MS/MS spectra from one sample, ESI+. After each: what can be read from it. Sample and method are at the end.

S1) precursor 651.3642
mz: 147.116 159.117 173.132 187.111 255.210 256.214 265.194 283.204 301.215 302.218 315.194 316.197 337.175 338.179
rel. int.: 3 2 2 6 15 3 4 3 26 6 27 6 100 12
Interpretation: Tentative composition C40H52NaO6+. Retention 9.6 min.
Peaks: 337.175 C20H26NaO3+; 187.111 C13H15O+

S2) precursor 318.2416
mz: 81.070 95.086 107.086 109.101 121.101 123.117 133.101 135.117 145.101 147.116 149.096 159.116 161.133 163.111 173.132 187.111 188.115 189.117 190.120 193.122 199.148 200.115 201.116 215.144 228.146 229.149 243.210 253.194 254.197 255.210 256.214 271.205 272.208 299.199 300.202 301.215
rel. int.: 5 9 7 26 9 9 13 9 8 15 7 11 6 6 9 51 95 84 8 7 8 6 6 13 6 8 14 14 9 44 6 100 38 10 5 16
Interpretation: Likely formula C20H28O2 ([M+NH4]+, ion C20H32NO2+). Retention 9.6 min.
Structure candidates for C20H28O2 [M+NH4]+, most likely first: dehydroabietic acid, CC(C)c1ccc2c(c1)CCC1C(C)(C(=O)O)CCCC21C 22%; something else 78%
Peaks: 301.215 C20H29O2+ (loss of NH3); 271.205 C19H27O+ (loss of CH5NO); 255.210 C19H27+ (loss of CH5NO2); 253.194 C19H25+ (loss of CH7NO2); 243.210 C18H27+ (loss of C2H5NO2); 215.144 C15H19O+; 199.148 C15H19+; 193.122 C12H17O2+; 187.111 C13H15O+; 173.132 C13H17+; 163.111 C11H15O+; 161.133 C12H17+; 159.116 C12H15+; 149.096 C10H13O+; 147.116 C11H15+; 145.101 C11H13+; 135.117 C10H15+; 133.101 C10H13+; 123.117 C9H15+; 121.101 C9H13+; 109.101 C8H13+; 107.086 C8H11+; 95.086 C7H11+; 81.070 C6H9+

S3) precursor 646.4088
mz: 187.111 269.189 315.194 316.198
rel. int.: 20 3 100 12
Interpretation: Tentatively CC(C)c1ccc2c(c1)C(=O)CC1C(C)(C(=O)O)CCCC21C or a related isomer (C20H26O3, [2M+NH4]+). This ion alone may not settle the call. Retention 9.6 min.
Peaks: 315.194 C20H27O3+; 187.111 C13H15O+

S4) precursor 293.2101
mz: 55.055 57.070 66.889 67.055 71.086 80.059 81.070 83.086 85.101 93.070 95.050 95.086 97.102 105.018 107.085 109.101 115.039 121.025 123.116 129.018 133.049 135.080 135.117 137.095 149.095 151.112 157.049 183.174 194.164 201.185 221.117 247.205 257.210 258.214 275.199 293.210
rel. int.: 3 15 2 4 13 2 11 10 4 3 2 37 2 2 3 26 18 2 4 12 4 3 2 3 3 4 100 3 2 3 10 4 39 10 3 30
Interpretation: The ion is C18H29O3+. This scan alone may not settle the call. Retention 9.6 min.

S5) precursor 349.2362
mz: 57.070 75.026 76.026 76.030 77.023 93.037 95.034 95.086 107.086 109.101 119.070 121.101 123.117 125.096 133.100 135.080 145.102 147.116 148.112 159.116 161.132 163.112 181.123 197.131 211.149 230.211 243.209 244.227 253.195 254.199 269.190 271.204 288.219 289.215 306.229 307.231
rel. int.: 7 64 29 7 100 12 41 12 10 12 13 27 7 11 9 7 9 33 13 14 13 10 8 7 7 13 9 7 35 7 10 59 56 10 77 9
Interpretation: Tentative composition C21H33O4+. This ion alone may not settle the call. Retention 9.6 min.
Peaks: 289.215 C19H29O2+ (loss of C2H4O2); 271.204 C19H27O+ (loss of C2H6O3); 269.190 C19H25O+ (loss of C2H8O3); 253.195 C19H25+ (loss of C2H8O4); 243.209 C18H27+; 181.123 C11H17O2+; 163.112 C11H15O+; 161.132 C12H17+; 159.116 C12H15+; 147.116 C11H15+; 145.102 C11H13+; 135.080 C9H11O+; 133.100 C10H13+; 125.096 C8H13O+; 123.117 C9H15+; 121.101 C9H13+; 119.070 C5H11O3+; 109.101 C8H13+; 107.086 C8H11+; 95.086 C7H11+; 95.034 C2H7O4+; 77.023 C2H5O3+; 57.070 C4H9+

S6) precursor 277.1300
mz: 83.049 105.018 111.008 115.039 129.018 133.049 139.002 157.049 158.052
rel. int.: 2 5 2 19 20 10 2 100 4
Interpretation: By mass alone: 115.039 C5H7O3+, 105.018 C3H5O4+. Retention 9.6 min.

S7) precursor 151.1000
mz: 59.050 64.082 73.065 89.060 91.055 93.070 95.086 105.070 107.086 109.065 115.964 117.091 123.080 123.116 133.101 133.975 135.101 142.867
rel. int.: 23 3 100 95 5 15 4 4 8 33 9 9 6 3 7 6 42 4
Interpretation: By mass alone: 107.086 C8H11+, 93.070 C7H9+, 91.055 C7H7+. Retention 9.7 min.

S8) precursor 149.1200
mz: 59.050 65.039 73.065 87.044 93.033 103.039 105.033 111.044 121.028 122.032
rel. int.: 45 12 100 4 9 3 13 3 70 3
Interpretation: No annotation. Retention 9.7 min.

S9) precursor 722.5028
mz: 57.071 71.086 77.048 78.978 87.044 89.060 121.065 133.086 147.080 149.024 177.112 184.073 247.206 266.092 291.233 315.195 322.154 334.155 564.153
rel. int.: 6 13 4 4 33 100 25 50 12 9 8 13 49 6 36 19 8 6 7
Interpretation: Tentatively CCCCCCCCCc1ccc(OCCOCCOCCOCCOCCOCCOCCOCCOCCOCCOCCO)cc1 or a related isomer (C37H68O12, [M+NH4]+). Likely class: Phenol ethers. Retention 9.7 min.
Structure candidates for C37H68O12 [M+NH4]+, most likely first: CCCCCCCCCc1ccc(OCCOCCOCCOCCOCCOCCOCCOCCOCCOCCOCCO)cc1 37%; CCCCCCC(C)(C)c1ccc(OCCOCCOCCOCCOCCOCCOCCOCCOCCOCCOCCO)cc1 11%; CCC(C)CCC(CC)c1ccc(OCCOCCOCCOCCOCCOCCOCCOCCOCCOCCOCCO)cc1 6%; something else 46%
Peaks: 315.195 C20H27O3+; 291.233 C19H31O2+; 247.206 C17H27O+; 184.073 C9H12O4+•; 177.112 C8H17O4+; 149.024 C8H5O3+; 147.080 C10H11O+; 133.086 C6H13O3+; 121.065 C8H9O+; 89.060 C4H9O2+; 87.044 C4H7O2+; 71.086 C5H11+; 57.071 C4H9+

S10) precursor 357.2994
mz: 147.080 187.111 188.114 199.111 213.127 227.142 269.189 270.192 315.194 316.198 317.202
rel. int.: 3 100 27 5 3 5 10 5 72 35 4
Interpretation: Tentative composition C21H41O4+. Much of the strong signal is not assigned to this ion. Retention 9.7 min.

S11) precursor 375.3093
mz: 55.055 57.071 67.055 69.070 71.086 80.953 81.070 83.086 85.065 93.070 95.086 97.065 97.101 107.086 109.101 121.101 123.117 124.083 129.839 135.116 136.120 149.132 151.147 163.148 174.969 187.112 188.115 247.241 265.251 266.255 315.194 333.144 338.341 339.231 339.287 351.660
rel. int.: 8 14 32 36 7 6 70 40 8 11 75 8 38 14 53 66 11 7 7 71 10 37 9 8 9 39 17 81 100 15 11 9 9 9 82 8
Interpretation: Likely the lipid MG 18:0;O (C21H42O5, [M+H]+). Retention 9.7 min.
Peaks: 339.287 C21H39O3+ (loss of 2 H2O); 265.251 C18H33O+; 247.241 C18H31+; 163.148 C12H19+; 151.147 C11H19+; 149.132 C11H17+; 135.116 C10H15+; 123.117 C9H15+; 121.101 C9H13+; 109.101 C8H13+; 107.086 C8H11+; 97.101 C7H13+; 97.065 C6H9O+; 95.086 C7H11+; 93.070 C7H9+; 85.065 C5H9O+; 83.086 C6H11+; 81.070 C6H9+; 71.086 C5H11+; 69.070 C5H9+; 67.055 C5H7+; 57.071 C4H9+; 55.055 C4H7+

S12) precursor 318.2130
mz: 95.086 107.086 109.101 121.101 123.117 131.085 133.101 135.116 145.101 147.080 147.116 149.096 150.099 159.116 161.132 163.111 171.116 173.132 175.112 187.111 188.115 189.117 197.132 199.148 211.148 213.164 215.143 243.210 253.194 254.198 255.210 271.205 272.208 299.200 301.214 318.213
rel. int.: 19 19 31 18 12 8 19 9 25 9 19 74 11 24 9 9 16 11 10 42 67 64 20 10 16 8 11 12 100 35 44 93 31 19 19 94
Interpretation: Tentative composition C20H29O3+. The selected precursor is its M+1 isotope peak. Retention 9.7 min.

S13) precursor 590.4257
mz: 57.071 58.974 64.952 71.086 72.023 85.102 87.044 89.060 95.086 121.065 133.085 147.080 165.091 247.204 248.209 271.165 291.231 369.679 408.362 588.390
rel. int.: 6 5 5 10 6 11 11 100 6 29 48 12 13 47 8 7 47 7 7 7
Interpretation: Tentatively CCCCCCCCCc1ccc(OCCOCCOCCOCCOCCOCCOCCOCCO)cc1 or a related isomer (C31H56O9, [M+NH4]+). Likely class: Phenol ethers. Retention 9.8 min.
Structure candidates for C31H56O9 [M+NH4]+, most likely first: CCCCCCCCCc1ccc(OCCOCCOCCOCCOCCOCCOCCOCCO)cc1 42%; CCCCCCC(C)(C)c1ccc(OCCOCCOCCOCCOCCOCCOCCOCCO)cc1 7%; CCC(C)CCC(CC)c1ccc(OCCOCCOCCOCCOCCOCCOCCOCCO)cc1 3%; something else 48%
Peaks: 408.362 C29H46N+; 291.231 C19H31O2+; 247.204 C17H27O+; 165.091 C10H13O2+; 147.080 C10H11O+; 121.065 C8H9O+; 95.086 C7H11+; 87.044 C4H7O2+; 85.102 C6H13+; 71.086 C5H11+; 57.071 C4H9+

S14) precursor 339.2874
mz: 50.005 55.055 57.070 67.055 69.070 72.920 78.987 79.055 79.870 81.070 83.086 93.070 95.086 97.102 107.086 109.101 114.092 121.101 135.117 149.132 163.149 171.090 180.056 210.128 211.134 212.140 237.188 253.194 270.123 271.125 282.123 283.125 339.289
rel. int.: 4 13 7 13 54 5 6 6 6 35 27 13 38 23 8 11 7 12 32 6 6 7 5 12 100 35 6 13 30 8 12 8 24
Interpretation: Tentative composition C21H39O3+. This scan alone may not settle the call. Retention 9.8 min.
Structure candidates for C21H38O3 [M+H]+, most likely first: Glycidyl oleate, CCCCCCCCC=CCCCCCCCC(=O)OCC1CO1 5%; 5-heptadec-8-enyl-3-hydroxyoxolan-2-one, CCCCCCCCC=CCCCCCCCC1CC(O)C(=O)O1 3%; something else 92%
Peaks: 339.289 C21H39O3+ precursor; 163.149 C12H19+; 149.132 C11H17+; 135.117 C10H15+; 121.101 C9H13+; 109.101 C8H13+; 107.086 C8H11+; 97.102 C7H13+; 95.086 C7H11+; 93.070 C7H9+; 83.086 C6H11+; 81.070 C6H9+; 79.055 C6H7+; 69.070 C5H9+; 67.055 C5H7+; 57.070 C4H9+; 55.055 C4H7+

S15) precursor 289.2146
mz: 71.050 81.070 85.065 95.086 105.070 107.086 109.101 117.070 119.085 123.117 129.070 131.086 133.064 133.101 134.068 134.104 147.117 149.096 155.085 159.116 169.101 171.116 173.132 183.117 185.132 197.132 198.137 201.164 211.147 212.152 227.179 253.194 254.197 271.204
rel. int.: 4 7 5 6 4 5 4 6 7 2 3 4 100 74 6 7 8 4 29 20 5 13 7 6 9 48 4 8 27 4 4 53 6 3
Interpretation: Likely formula C19H28O2 ([M+H]+, ion C19H29O2+). Retention 9.8 min.
Peaks: 253.194 C19H25+ (loss of 2 H2O); 227.179 C17H23+ (loss of C2H6O2); 211.147 C16H19+ (loss of C3H10O2); 201.164 C15H21+ (loss of C4H8O2); 185.132 C14H17+; 173.132 C13H17+; 171.116 C13H15+; 159.116 C12H15+; 155.085 C12H11+; 147.117 C11H15+; 133.101 C10H13+; 133.064 C9H9O+; 119.085 C9H11+; 117.070 C9H9+; 109.101 C8H13+; 107.086 C8H11+; 95.086 C7H11+; 85.065 C5H9O+; 81.070 C6H9+

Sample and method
Organisms in the study include: Bacteria, Fungi
Instrument: Q Exactive Plus
Sample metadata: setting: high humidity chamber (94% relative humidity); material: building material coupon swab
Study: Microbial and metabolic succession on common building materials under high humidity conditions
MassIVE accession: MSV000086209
